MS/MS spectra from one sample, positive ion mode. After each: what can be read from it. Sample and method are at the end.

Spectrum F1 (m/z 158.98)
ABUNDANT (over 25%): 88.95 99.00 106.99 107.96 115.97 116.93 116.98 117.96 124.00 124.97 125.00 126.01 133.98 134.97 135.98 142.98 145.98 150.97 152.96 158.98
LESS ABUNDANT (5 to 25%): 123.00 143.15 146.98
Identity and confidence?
Likely inorganic or metal-containing ion. (p = 0.65). RT 22.4 min.

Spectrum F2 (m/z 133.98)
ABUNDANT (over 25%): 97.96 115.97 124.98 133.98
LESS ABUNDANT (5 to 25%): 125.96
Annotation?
Likely inorganic or metal-containing ion. (p = 0.65). RT 24.9 min.

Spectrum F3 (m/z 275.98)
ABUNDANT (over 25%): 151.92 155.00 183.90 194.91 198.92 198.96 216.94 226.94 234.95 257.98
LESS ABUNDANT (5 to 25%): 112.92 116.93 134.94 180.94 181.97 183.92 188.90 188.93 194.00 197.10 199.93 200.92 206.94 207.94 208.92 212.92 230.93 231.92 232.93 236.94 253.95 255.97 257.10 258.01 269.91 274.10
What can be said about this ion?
Likely inorganic or metal-containing ion. (p = 0.65). RT 21.9 min.

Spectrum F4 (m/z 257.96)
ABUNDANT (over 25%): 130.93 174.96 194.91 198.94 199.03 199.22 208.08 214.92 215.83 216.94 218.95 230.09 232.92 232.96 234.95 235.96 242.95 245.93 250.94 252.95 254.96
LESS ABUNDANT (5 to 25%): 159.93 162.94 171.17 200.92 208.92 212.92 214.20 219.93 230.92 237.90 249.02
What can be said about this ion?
Likely inorganic or metal-containing ion. (p = 0.65). RT 24.5 min.

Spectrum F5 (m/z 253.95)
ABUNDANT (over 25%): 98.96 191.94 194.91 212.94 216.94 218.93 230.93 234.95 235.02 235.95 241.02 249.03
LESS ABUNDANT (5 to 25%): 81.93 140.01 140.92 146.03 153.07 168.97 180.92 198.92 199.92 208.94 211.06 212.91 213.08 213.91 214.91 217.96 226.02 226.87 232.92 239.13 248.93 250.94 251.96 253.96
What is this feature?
Likely inorganic or metal-containing ion. (p = 0.65). RT 22.1 min.

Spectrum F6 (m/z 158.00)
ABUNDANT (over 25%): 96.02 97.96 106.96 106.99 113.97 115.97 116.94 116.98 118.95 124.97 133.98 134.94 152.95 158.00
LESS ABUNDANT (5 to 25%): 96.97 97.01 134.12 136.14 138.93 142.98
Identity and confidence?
Likely inorganic or metal-containing ion. (p = 0.65). RT 22.6 min.

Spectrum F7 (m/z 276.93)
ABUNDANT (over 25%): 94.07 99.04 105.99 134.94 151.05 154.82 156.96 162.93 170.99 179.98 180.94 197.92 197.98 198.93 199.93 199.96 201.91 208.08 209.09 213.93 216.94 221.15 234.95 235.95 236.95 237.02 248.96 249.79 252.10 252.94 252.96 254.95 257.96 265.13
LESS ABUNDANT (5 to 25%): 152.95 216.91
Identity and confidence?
Likely inorganic or metal-containing ion. (p = 0.65). RT 24.3 min.

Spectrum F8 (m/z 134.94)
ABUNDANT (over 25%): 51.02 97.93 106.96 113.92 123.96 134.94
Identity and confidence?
Likely inorganic or metal-containing ion. (p = 0.65). RT 24.5 min.

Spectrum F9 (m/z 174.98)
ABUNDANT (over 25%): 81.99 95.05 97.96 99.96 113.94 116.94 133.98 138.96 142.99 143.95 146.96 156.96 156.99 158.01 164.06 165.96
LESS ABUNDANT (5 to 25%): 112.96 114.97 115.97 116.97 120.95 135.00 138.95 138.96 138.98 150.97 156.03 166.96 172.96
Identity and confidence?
Likely inorganic or metal-containing ion. (p = 0.65). RT 23.1 min.

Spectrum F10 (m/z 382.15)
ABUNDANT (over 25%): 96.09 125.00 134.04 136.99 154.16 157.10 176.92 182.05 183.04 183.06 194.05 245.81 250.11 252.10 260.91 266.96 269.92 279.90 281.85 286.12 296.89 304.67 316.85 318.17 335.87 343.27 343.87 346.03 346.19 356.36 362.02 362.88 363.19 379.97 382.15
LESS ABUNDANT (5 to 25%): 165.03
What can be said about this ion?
Ion formula probably C16H24N5O4S+. RT 24.4 min.

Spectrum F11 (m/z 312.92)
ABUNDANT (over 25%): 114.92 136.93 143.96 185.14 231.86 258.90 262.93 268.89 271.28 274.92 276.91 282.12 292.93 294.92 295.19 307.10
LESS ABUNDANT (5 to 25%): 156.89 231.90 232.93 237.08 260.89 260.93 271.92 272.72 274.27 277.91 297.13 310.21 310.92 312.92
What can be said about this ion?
Likely inorganic or metal-containing ion. (p = 0.65). RT 23.8 min.

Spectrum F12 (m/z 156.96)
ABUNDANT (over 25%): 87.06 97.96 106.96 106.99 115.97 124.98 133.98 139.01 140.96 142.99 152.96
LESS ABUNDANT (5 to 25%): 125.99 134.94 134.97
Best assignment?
Likely inorganic or metal-containing ion. (p = 0.65). RT 22.0 min.

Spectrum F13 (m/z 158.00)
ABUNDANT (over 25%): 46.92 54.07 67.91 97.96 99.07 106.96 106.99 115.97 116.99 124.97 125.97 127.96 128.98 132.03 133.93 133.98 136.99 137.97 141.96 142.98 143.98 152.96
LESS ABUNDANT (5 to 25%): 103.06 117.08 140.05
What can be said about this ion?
Likely inorganic or metal-containing ion. (p = 0.65). RT 25.1 min.

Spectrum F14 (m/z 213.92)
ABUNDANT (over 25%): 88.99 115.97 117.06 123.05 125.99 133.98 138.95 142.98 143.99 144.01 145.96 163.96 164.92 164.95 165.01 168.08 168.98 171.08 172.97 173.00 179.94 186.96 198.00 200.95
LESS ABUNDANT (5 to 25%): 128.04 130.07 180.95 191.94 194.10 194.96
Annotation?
Likely inorganic or metal-containing ion. (p = 0.65). RT 24.7 min.

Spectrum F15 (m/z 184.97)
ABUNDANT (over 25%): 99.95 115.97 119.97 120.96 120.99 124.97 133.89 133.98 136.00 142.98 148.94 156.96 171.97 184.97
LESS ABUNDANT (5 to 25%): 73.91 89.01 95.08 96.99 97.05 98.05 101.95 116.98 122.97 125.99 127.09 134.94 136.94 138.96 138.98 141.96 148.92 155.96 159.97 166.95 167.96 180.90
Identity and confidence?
Likely inorganic or metal-containing ion. (p = 0.65). RT 22.5 min.

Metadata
Organism or sample type: Mus musculus
Acquired on: maXis
This injection: material: brain
Project: Autism MIA mouse model 20140808
Repository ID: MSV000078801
